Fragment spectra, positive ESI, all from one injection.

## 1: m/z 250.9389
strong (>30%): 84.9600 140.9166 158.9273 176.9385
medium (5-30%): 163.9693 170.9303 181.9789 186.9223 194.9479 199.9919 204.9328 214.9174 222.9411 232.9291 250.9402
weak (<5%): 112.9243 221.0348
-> Likely inorganic or metal-containing ion. RT 0.2 min.

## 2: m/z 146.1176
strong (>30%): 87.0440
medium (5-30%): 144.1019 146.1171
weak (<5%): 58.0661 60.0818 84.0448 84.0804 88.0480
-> Tentatively Acetylcholine, CC(=O)OCC[N+](C)(C)C (C7H16NO2, [M]+). RT 0.3 min.
Fragment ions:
  84.0804 C5H10N+ (C2H6O2 lost)
  87.0440 C4H7O2+ (C3H9N lost)
  146.1171 C7H16NO2+ (precursor)
Structure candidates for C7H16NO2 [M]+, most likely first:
  Acetylcholine, CC(=O)OCC[N+](C)(C)C (57%)
  Deoxycarnitine, C[N+](C)(C)CCCC(=O)O (9%)
  other (34%)

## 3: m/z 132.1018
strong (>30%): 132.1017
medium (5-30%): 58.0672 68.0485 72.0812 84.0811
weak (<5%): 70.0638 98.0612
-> The ion is C6H14NO2+. A better scan would help confirm this. RT 0.3 min.
Fragment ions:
  72.0812 C4H10N+ (C2H4O2 lost)
  84.0811 C5H10N+ (CH4O2 lost)
  132.1017 C6H14NO2+ (precursor)

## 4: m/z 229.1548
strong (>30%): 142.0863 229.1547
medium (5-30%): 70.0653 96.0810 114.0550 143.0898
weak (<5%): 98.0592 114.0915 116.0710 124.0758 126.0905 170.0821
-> Tentatively Tmap, CC(C(=O)N1CCCC1C(=O)[O-])[N+](C)(C)C (C11H21N2O3, [M]+). RT 0.3 min.
Fragment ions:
  70.0653 C4H8N+ (C7H13NO3 lost)
  96.0810 C6H10N+ (C5H11NO3 lost)
  114.0550 C5H8NO2+ (C6H13NO lost)
  124.0758 C7H10NO+ (C4H11NO2 lost)
  142.0863 C7H12NO2+ (C4H9NO lost)
  229.1547 C11H21N2O3+ (precursor)
Structure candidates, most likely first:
  Tmap, CC(C(=O)N1CCCC1C(=O)[O-])[N+](C)(C)C as [M]+ (69%)
  C[N+](C)(C)CCC(=O)N1CCCC1C(=O)O as [M]+ (in silico) (3%)
  other (28%)

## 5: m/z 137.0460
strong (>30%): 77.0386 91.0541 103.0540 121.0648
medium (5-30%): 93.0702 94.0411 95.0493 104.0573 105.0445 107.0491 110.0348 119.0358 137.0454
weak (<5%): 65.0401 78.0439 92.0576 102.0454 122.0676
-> The ion is C5H5N4O+. Some main peaks are unassigned, so the spectrum may be mixed. RT 0.3 min.

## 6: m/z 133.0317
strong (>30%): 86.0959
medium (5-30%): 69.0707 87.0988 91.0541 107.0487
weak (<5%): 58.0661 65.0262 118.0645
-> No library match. Formula: undetermined. RT 0.3 min.

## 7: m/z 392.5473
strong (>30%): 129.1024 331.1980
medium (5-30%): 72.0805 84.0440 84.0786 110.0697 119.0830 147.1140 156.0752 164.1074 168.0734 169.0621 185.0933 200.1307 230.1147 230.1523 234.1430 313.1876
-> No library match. Formula: undetermined. Low-mass fragments fit 164.1074 C10H14NO+, 129.1024 C6H13N2O+, 84.0440 C4H6NO+, 72.0805 C4H10N+. Often a marker: 84.0440 (glutamate or glutamine fragment); isomers are possible. RT 0.4 min.

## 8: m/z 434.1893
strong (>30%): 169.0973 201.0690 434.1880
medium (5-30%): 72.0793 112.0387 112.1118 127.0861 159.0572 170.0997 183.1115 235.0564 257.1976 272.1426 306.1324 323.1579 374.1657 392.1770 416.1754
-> Likely formula C17H31N5O4S2 ([M+H]+, ion C17H32N5O4S2+). A better scan would help confirm this. RT 0.4 min.
Fragment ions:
  112.0387 C5H6NO2+
  112.1118 C7H14N+
  127.0861 C6H11N2O+
  169.0973 C8H13N2O2+
  183.1115 C7H13N5O+•
  201.0690 C8H13N2O2S+
  235.0564 C8H15N2O2S2+ (C9H17N3O2 lost)
  257.1976 C12H25N4O2+ (C5H7NO2S2 lost)
  272.1426 C12H22N3O2S+ (C5H10N2O2S lost)
  323.1579 C12H27N4O2S2+ (C5H5NO2 lost)
  434.1880 C17H32N5O4S2+ (precursor)

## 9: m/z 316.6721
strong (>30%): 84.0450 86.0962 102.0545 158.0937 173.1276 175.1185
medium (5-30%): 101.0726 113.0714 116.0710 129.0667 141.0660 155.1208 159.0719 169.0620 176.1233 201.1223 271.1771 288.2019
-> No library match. Formula: undetermined. Low-mass fragments fit 116.0710 C5H10NO2+, 113.0714 C5H9N2O+, 102.0545 C4H8NO2+, 86.0962 C5H12N+, 84.0450 C4H6NO+. Often a marker: 86.0962 (leucine or isoleucine immonium), 84.0450 (glutamate or glutamine fragment); isomers are possible. RT 0.5 min.

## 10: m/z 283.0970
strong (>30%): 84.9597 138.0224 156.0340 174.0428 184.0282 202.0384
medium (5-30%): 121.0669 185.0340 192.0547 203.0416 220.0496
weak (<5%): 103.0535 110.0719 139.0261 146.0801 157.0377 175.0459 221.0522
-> Likely calcium adduct ion: CaC11H19N2O4+. RT 0.5 min.

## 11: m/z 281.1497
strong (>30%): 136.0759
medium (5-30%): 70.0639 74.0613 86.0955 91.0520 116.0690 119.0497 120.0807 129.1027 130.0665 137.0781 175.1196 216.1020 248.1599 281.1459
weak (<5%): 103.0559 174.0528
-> Likely formula C14H20N2O4 ([M+H]+, ion C14H21N2O4+). Likely class: Carboxylic acids and derivatives. A better scan would help confirm this. RT 0.6 min.
Fragment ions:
  86.0955 C5H12N+ (C9H9NO4 lost)
  119.0497 C8H7O+ (C6H14N2O3 lost)
  120.0807 C8H10N+ (C6H11NO4 lost)
  129.1027 C6H13N2O+ (C8H8O3 lost)
  136.0759 C8H10NO+ (C6H11NO3 lost)
  216.1020 C13H14NO2+ (CH7NO2 lost)
Structure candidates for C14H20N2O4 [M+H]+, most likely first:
  Val-Tyr, CC(C)C(N)C(=O)NC(Cc1ccc(O)cc1)C(=O)O (7%)
  2-(5-aminopentanoylamino)-3-(4-hydroxyphenyl)propanoic acid, NCCCCC(=O)NC(Cc1ccc(O)cc1)C(=O)O (3%)
  other (90%)

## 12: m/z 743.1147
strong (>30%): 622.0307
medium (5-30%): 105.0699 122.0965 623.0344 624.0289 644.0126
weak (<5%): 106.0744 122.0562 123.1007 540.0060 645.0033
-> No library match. Formula: undetermined. Low-mass fragments fit 122.0965 C8H12N+, 105.0699 C8H9+. RT 0.7 min.

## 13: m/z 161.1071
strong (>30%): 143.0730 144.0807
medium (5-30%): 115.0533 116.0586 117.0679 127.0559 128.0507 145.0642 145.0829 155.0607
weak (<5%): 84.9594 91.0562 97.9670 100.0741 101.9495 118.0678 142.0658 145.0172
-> Ion formula probably C10H13N2+. Another ion of the same compound would help confirm this. RT 1.2 min.
Fragment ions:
  143.0730 C10H9N+•
  144.0807 C10H10N+ (NH3 lost)

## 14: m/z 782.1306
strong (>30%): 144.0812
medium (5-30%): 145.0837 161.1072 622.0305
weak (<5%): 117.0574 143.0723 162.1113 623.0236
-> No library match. Formula: undetermined. Low-mass fragments fit 161.1072 C10H13N2+, 144.0812 C10H10N+. RT 1.2 min.

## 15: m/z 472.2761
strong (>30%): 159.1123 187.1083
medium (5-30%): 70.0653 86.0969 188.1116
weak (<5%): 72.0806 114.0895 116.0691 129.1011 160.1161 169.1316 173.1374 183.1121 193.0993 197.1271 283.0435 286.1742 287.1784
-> Ion formula probably C21H38N5O7+. RT 2.4 min.
Fragment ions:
  70.0653 C4H8N+
  86.0969 C5H12N+
  159.1123 C7H15N2O2+
  187.1083 C8H15N2O3+

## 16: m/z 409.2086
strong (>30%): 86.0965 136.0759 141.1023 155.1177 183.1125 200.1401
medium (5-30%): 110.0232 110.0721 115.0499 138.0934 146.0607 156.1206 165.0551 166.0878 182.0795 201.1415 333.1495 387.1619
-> [M+H]+ of C19H28N4O6; a weak lead is Asn-Leu-Tyr, CC(C)CC(NC(=O)C(N)CC(N)=O)C(=O)NC(Cc1ccc(O)cc1)C(=O)O or something close to it. Likely class: Polypeptides. RT 2.5 min.
Fragment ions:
  86.0965 C5H12N+
  110.0232 C5H4NO2+
  110.0721 C5H8N3+
  115.0499 C4H7N2O2+
  136.0759 C8H10NO+
  141.1023 C7H13N2O+
  146.0607 C9H8NO+
  155.1177 C8H15N2O+
  165.0551 C9H9O3+
  183.1125 C9H15N2O2+
  200.1401 C9H18N3O2+
Structure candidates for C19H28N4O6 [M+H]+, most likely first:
  Asn-Leu-Tyr, CC(C)CC(NC(=O)C(N)CC(N)=O)C(=O)NC(Cc1ccc(O)cc1)C(=O)O (42%)
  Asn-Ile-Tyr, CCC(C)C(NC(=O)C(N)CC(N)=O)C(=O)NC(Cc1ccc(O)cc1)C(=O)O (10%)
  other (48%)

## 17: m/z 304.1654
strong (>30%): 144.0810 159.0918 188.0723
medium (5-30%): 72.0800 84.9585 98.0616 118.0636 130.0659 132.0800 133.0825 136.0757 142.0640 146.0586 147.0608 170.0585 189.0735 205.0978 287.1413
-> [M+H]+ of C16H21N3O3; a weak lead is tryptophylvaline, CC(C)C(NC(=O)C(N)Cc1c[nH]c2ccccc12)C(=O)O or something close to it. A better scan would help confirm this. RT 2.5 min.
Fragment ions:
  72.0800 C4H10N+
  130.0659 C9H8N+ (C7H14N2O3 lost)
  132.0800 C9H10N+ (C7H12N2O3 lost)
  136.0757 C8H10NO+ (C8H12N2O2 lost)
  144.0810 C10H10N+ (C6H12N2O3 lost)
  159.0918 C10H11N2+ (C6H11NO3 lost)
  205.0978 C11H13N2O2+ (C5H9NO lost)
Structure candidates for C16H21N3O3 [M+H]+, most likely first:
  tryptophylvaline, CC(C)C(NC(=O)C(N)Cc1c[nH]c2ccccc12)C(=O)O (67%)
  other (33%)

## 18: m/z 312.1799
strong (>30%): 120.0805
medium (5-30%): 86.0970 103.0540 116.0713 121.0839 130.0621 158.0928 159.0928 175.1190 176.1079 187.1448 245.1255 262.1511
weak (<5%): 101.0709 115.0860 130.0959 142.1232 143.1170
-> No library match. Ranked ion formulas (unconfirmed): C16H26NO5+ (43% of fragment height). Low-mass fragments fit 120.0805 C8H10N+, 116.0713 C5H10NO2+, 103.0540 C8H7+, 86.0970 C5H12N+. Often a marker: 120.0805 (phenylalanine immonium); isomers are possible. RT 2.6 min.

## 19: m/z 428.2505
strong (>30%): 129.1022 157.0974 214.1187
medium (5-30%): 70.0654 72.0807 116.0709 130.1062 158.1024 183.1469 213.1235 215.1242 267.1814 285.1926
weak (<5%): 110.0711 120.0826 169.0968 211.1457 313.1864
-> [M+H]+ of C19H33N5O6; a weak lead is CC(C)C(NC(=O)CN)C(=O)NCC(=O)NC(C(=O)N1CCCC1C(=O)O)C(C)C or something close to it. Likely class: Polypeptides. RT 2.6 min.
Fragment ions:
  70.0654 C4H8N+
  72.0807 C4H10N+
  110.0711 C5H8N3+
  116.0709 C5H10NO2+
  129.1022 C6H13N2O+
  157.0974 C7H13N2O2+
  169.0968 C8H13N2O2+
  213.1235 C10H17N2O3+
  214.1187 C9H16N3O3+
  285.1926 C13H25N4O3+ (C6H9NO3 lost)
  313.1864 C14H25N4O4+ (C5H9NO2 lost)
Structure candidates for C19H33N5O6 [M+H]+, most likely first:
  CC(C)C(NC(=O)CN)C(=O)NCC(=O)NC(C(=O)N1CCCC1C(=O)O)C(C)C (61%)
  other (39%)

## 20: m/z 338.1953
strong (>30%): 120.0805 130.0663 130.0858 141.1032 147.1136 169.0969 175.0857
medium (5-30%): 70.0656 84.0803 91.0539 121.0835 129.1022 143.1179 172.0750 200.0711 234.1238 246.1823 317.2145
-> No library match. Formula: undetermined. Low-mass fragments fit 143.1179 C7H15N2O+, 129.1022 C6H13N2O+, 120.0805 C8H10N+, 91.0539 C7H7+, 84.0803 C5H10N+, 70.0656 C4H8N+. Often a marker: 120.0805 (phenylalanine immonium), 91.0539 (benzyl or tropylium), 84.0803 (lysine or pipecolate immonium); isomers are possible. RT 2.7 min.

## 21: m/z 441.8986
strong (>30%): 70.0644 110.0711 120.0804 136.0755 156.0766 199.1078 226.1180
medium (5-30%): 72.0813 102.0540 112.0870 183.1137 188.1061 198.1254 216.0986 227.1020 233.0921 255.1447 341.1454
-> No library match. Formula: undetermined. Low-mass fragments fit 156.0766 C6H10N3O2+, 120.0804 C8H10N+, 112.0870 C5H10N3+, 110.0711 C5H8N3+, 72.0813 C4H10N+. Often a marker: 120.0804 (phenylalanine immonium), 110.0711 (histidine immonium); isomers are possible. RT 2.7 min.

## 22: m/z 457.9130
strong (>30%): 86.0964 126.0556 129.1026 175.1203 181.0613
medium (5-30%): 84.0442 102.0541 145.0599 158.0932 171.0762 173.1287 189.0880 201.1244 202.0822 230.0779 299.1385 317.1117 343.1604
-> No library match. Formula: undetermined. Low-mass fragments fit 173.1287 C8H17N2O2+, 171.0762 C7H11N2O3+, 129.1026 C6H13N2O+, 126.0556 C6H8NO2+, 86.0964 C5H12N+, 84.0442 C4H6NO+. Often a marker: 84.0442 (glutamate or glutamine fragment); isomers are possible. RT 2.7 min.

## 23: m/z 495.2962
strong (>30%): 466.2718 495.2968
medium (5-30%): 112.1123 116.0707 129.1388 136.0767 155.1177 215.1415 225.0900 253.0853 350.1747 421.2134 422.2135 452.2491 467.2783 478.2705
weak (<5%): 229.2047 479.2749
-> Likely formula C28H38N4O4 ([M+H]+, ion C28H39N4O4+). Likely class: Macrolactams. RT 2.8 min.
Fragment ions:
  112.1123 C7H14N+
  116.0707 C5H10NO2+
  129.1388 C7H17N2+
  136.0767 C8H10NO+
  155.1177 C8H15N2O+
  215.1415 C13H17N3+•
  225.0900 C13H11N3O+•
  253.0853 C16H13O3+
  350.1747 C22H24NO3+ (C6H15N3O lost)
  421.2134 C25H29N2O4+ (C3H10N2 lost)
  466.2718 C27H36N3O4+ (CH3N lost)
  467.2783 C27H37N3O4+•
  478.2705 C28H36N3O4+ (NH3 lost)
  495.2968 C28H39N4O4+ (precursor)
Structure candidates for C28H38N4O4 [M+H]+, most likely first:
  O=C1CC2NCCCNCCCCN(CCCN1)C(=O)CCc1ccc(O)c(c1)Oc1ccc2cc1 (in silico) (17%)
  other (83%)

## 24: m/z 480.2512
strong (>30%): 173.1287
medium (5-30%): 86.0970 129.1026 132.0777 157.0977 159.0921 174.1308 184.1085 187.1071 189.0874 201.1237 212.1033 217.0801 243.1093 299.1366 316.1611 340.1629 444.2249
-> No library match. Formula: undetermined. Low-mass fragments fit 173.1287 C8H17N2O2+, 159.0921 C10H11N2+, 157.0977 C7H13N2O2+, 129.1026 C6H13N2O+, 86.0970 C5H12N+. RT 2.8 min.

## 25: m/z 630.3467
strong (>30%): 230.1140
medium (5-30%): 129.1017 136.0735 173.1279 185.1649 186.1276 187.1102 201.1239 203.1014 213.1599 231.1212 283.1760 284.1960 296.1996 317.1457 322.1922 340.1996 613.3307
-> Likely formula C27H47N7O10 ([M+H]+, ion C27H48N7O10+). A better scan would help confirm this. RT 2.9 min.
Fragment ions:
  129.1017 C6H13N2O+
  173.1279 C8H17N2O2+
  185.1649 C10H21N2O+
  186.1276 C13H16N+
  201.1239 C9H17N2O3+
  213.1599 C11H21N2O2+
  230.1140 C9H16N3O4+
  322.1922 C20H24N3O+

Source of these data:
Sample origin: Acinonyx jubatus
Acquired on: maXis
Sample metadata: treatment: diet transition phase 1; material: feces; extract: 50% methanol; method: C18 UHPLC, maXis Q-TOF, positive mode
Study: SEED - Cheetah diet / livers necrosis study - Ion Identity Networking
Keywords: cheetah, liver, diet, food, fecal
